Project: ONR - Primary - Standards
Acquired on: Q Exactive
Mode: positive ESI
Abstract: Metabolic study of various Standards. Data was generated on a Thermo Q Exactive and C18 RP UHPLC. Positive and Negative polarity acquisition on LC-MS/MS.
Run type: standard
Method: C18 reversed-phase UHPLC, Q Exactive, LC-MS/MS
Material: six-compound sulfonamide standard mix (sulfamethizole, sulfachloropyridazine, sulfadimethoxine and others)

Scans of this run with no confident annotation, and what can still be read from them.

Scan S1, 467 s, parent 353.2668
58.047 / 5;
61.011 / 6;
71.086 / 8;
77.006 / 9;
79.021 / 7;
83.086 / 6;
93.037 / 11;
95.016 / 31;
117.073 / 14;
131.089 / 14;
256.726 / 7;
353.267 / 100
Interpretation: Unassigned.

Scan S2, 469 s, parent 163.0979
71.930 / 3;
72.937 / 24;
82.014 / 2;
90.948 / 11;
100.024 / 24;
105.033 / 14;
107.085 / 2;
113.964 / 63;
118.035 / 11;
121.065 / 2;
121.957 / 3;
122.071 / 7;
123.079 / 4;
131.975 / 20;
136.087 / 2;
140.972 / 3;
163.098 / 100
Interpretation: Tentative composition C8H11N4+. This spectrum alone may not be enough to confirm it. Much of the strong signal is not assigned to this ion.

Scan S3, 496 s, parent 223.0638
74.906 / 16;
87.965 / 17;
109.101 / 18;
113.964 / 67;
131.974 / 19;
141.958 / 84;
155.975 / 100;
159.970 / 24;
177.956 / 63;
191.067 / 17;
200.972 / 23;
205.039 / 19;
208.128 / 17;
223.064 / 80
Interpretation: Reads as inorganic or metal-containing ion. Confidence 0.80.

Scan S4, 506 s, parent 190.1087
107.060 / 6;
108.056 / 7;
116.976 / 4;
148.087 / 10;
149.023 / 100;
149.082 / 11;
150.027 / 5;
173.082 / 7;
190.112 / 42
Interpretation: Tentative composition C9H12N5+. This scan alone may not settle the call.

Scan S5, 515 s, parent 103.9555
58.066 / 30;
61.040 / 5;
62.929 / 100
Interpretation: Reads as inorganic or metal-containing ion. This scan alone may not settle the call. Confidence 0.78.

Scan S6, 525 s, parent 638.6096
53.961 / 5;
62.088 / 4;
83.086 / 6 (C6H11+);
130.175 / 5;
199.851 / 6;
203.847 / 5;
223.105 / 5;
241.093 / 6;
283.263 / 100 (C18H35O2+);
284.266 / 7;
311.294 / 99 (C20H39O2+);
385.732 / 6;
437.772 / 6;
638.618 / 11
Interpretation: Tentative composition C40H80NO4+. This scan alone may not settle the call. Confidence 0.83.

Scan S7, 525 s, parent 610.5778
70.015 / 7;
73.997 / 5;
151.816 / 6;
255.232 / 14 (C16H31O2+);
270.750 / 7;
283.263 / 100 (C18H35O2+);
311.294 / 14 (C20H39O2+);
358.971 / 7;
497.924 / 7;
505.817 / 6;
551.266 / 8
Interpretation: Composition C38H76NO4+; not identified further. This scan alone may not settle the call. Confidence 0.93.
Possible structures for C38H76NO4 [M]+ (probability): bis(2-hexadecanoyloxyethyl)-dimethylazanium, CCCCCCCCCCCCCCCC(=O)OCC[N+](C)(C)CCOC(=O)CCCCCCCCCCCCCCC: 0.34; not listed: 0.66

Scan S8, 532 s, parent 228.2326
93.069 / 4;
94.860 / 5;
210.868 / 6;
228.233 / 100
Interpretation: Tentative composition C14H30NO+.

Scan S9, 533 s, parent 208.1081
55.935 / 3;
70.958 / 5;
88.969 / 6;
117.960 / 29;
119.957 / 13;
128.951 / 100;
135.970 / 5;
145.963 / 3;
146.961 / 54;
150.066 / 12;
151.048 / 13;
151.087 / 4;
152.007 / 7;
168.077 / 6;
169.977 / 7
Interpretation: Tentative composition C10H14N3O2+. Another ion of the same compound would help confirm this. Much of the strong signal is not assigned to this ion.

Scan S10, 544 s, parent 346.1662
57.070 / 6 (C4H9+);
75.001 / 4;
81.070 / 9 (C6H9+);
83.086 / 16 (C6H11+);
95.086 / 19 (C7H11+);
103.924 / 4;
109.101 / 27 (C8H13+);
123.117 / 34 (C9H15+);
124.869 / 4;
137.133 / 6 (C10H17+);
165.938 / 4;
167.994 / 100;
208.025 / 17 (C9H6NO5+);
278.810 / 5;
280.925 / 4;
285.257 / 4;
346.166 / 89 (C19H24NO5+ (precursor))
Interpretation: Tentative composition C19H24NO5+. This spectrum alone may not be enough to confirm it. Confidence 0.53.
Possible structures for C19H20O5 [M+NH4]+ (probability): 2-(2-benzoyloxyethoxy)ethyl 4-methylbenzoate, Cc1ccc(C(=O)OCCOCCOC(=O)c2ccccc2)cc1: 0.17; not listed: 0.83

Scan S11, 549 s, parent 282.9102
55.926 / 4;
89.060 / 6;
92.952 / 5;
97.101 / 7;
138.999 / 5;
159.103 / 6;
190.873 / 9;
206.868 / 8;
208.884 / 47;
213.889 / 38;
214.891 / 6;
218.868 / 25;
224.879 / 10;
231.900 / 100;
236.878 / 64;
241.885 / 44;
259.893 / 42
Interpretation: Reads as inorganic or metal-containing ion. Confidence 0.80.

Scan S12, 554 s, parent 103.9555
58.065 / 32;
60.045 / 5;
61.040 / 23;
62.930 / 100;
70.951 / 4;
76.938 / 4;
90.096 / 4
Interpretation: No confident match or formula.

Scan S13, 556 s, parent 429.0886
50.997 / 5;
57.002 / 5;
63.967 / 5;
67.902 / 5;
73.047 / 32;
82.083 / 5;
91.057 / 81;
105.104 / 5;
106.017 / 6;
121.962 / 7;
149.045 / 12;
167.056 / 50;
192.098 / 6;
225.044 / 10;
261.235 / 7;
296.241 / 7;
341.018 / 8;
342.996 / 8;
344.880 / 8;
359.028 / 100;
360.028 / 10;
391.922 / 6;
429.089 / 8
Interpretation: Reads as siloxane background ion. Confidence 0.95.

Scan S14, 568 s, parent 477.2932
57.070 / 31 (C4H9+);
167.815 / 4;
184.805 / 6;
191.201 / 5;
206.925 / 5;
215.958 / 5;
231.891 / 5;
253.042 / 100;
254.044 / 6;
309.105 / 42 (C16H19FO3P+);
365.169 / 62 (C20H27FO3P+)
Interpretation: Tentative composition C28H43FO3P+. Confidence 0.62.
Possible structures for C28H42FO3P [M+H]+ (probability): CC(C)(C)c1ccc(OP(=O)(F)Oc2ccc(C(C)(C)C)cc2C(C)(C)C)c(C(C)(C)C)c1: 0.49; not listed: 0.51

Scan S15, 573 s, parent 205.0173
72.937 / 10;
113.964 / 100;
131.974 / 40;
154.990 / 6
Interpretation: Reads as inorganic or metal-containing ion. Confidence 0.80.

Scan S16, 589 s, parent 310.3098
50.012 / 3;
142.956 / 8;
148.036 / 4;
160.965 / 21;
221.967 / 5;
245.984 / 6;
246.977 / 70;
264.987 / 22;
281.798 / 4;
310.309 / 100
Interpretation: Composition C20H40NO+; not identified further. May be an in-source fragment.
